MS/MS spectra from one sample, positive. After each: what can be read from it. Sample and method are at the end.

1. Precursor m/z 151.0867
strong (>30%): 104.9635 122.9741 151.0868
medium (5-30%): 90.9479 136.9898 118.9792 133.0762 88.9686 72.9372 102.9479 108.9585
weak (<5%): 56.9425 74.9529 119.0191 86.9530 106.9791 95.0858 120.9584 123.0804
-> Precursor loses H2O to 133.0762. Small ions: 133.0762 C8H9N2+. Formula: undetermined. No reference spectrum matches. RT = 6.9 min

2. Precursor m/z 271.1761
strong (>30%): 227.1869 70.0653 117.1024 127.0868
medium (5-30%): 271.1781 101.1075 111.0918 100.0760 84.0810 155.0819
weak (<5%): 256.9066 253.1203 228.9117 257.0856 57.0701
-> Precursor loses CO2 to 227.1869. Peaks explained: 227.1869 C11H23N4O+, 127.0868 C6H11N2O+, 117.1024 C5H13N2O+, 111.0918 C6H11N2+, 101.1075 C5H13N2+, 70.0653 C4H8N+. Best ion formula, uncertain: C12H23N4O3+. (p = 0.58). RT = 8.0 min

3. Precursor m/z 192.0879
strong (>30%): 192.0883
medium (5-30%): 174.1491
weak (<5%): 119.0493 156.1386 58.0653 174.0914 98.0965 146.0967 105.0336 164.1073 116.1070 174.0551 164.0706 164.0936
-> Small ions: 146.0967 C10H12N+, 98.0965 C6H12N+, 58.0653 C3H8N+. Formula: undetermined. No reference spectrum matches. RT = 8.1 min

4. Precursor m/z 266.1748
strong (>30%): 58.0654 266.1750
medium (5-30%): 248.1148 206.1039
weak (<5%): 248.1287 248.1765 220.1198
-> Best ion formula, uncertain: C15H24NO3+. The call may need more than this one scan. (p = 0.64). RT = 8.7 min

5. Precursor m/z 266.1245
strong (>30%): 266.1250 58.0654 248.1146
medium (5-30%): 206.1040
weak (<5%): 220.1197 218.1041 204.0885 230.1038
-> Precursor loses H2O to 248.1146, C2H4O2 to 206.1040. Small ions: 58.0654 C3H8N+. Formula: undetermined. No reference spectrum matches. RT = 8.7 min

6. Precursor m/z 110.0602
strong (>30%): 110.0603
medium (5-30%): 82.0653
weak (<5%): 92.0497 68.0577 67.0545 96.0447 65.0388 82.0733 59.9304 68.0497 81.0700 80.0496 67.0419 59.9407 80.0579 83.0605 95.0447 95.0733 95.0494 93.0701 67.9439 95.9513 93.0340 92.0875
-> Precursor loses H2O to 92.0497, CO to 82.0653, HNCO to 67.0545, CH3NO to 65.0388. Likely formula C6H7NO ([M+H]+, ion C6H8NO+). (p = 0.80). RT = 8.8 min

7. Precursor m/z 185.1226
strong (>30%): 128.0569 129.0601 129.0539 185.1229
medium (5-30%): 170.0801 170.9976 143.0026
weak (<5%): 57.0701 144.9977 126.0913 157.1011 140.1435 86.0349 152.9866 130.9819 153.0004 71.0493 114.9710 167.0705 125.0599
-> Precursor loses C4H8 to 129.0601. Ion formula C7H14N5O+; adduct and structure open. What was isolated is the M+1 isotope of that ion. RT = 9.0 min

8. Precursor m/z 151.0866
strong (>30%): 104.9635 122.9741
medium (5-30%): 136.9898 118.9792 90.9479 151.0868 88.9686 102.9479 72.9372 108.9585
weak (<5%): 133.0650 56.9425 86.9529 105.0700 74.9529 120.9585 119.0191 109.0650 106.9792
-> Ion formula C8H11N2O+; adduct and structure open. This ion alone may not settle the call. Much of the strong signal is not assigned to this ion. RT = 9.4 min

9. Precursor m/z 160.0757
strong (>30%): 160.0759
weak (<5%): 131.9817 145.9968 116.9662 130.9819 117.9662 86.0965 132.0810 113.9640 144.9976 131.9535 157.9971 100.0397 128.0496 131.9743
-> Precursor loses CO to 132.0810, CH4O to 128.0496. Best ion formula, uncertain: C10H10NO+. The call may need more than this one scan. RT = 9.5 min

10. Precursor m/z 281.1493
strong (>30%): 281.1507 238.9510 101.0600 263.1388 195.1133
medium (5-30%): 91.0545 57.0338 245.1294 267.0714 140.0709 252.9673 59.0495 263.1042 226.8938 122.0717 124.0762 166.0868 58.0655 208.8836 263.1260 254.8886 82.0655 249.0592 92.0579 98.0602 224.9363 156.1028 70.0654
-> Precursor loses H2O to 263.1388, 2 H2O to 245.1294. Small ions: 101.0600 C5H9O2+, 91.0545 C7H7+, 57.0338 C3H5O+. Possible markers: 91.0545 (benzyl or tropylium). Formula: undetermined. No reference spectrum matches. RT = 9.5 min

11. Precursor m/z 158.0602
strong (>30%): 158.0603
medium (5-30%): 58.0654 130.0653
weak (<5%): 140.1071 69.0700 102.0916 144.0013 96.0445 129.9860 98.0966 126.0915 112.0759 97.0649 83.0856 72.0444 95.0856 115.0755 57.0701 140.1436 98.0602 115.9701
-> Precursor loses CO to 130.0653. Best ion formula, uncertain: C10H8NO+. RT = 10.5 min

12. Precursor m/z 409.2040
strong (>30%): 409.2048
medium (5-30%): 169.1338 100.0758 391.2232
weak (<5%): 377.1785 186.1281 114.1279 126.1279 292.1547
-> Precursor loses CH4O to 377.1785. Ion formula C16H34NaO10+; adduct and structure open. This ion alone may not settle the call. RT = 10.6 min

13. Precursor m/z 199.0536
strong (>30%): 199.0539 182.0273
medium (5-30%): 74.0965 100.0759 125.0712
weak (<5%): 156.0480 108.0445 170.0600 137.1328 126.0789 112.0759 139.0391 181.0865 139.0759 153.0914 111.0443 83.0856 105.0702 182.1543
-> Precursor loses NH3 to 182.0273. Small ions: 125.0712 C6H9N2O+, 100.0759 C5H10NO+. Formula: undetermined. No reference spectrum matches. RT = 10.9 min

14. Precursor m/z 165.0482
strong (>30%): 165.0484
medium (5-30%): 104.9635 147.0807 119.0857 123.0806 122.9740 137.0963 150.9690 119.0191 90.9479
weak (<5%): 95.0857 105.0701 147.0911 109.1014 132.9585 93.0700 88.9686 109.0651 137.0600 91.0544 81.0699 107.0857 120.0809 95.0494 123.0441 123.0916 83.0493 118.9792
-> Small ions: 105.0701 C8H9+, 91.0544 C7H7+. Formula: undetermined. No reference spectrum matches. RT = 11.2 min

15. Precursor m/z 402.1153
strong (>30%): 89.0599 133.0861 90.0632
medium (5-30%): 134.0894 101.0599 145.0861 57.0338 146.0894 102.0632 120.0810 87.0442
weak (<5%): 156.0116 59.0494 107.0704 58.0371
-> Small ions: 133.0861 C6H13O3+, 101.0599 C5H9O2+, 89.0599 C4H9O2+. Possible markers: 133.0861 (polyethylene glycol unit), 89.0599 (polyethylene glycol unit). Formula: undetermined. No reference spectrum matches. RT = 11.3 min

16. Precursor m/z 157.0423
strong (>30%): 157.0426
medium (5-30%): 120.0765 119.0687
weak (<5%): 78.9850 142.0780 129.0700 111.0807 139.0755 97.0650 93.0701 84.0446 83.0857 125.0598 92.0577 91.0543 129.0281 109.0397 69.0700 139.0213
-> Formula: undetermined. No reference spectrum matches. RT = 11.5 min

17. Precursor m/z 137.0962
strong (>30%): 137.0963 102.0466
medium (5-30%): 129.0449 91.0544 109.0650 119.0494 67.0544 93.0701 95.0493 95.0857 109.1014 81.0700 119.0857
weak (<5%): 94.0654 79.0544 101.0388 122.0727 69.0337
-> Precursor loses C2H4 to 109.0650, C2H6O to 91.0544. Ion formula C9H13O+; adduct and structure open. RT = 11.5 min

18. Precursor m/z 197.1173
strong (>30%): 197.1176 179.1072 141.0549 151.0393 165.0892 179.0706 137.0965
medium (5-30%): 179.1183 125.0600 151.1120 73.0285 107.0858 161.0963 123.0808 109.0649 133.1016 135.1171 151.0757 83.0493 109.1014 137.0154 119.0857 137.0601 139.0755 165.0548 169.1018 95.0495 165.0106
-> Precursor loses H2O to 179.1072, CH2O2 to 151.1120, C4H8 to 141.0549, C2H4O2 to 137.0965. Small ions: 141.0549 C7H9O3+, 137.0965 C9H13O+, 125.0600 C7H9O2+. Formula: undetermined. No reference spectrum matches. RT = 11.5 min

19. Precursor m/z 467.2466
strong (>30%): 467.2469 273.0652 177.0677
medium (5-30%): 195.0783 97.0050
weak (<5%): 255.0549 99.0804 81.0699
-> Likely formula C19H40O11 ([M+Na]+, ion C19H40NaO11+). This ion alone may not settle the call. (p = 0.92). RT = 11.8 min

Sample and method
Acquired on: Q Exactive HF
Material: river surface water
Setting: river, Luxembourg monitoring
Method: LC-HRMS Q Exactive HF, positive mode
Extract: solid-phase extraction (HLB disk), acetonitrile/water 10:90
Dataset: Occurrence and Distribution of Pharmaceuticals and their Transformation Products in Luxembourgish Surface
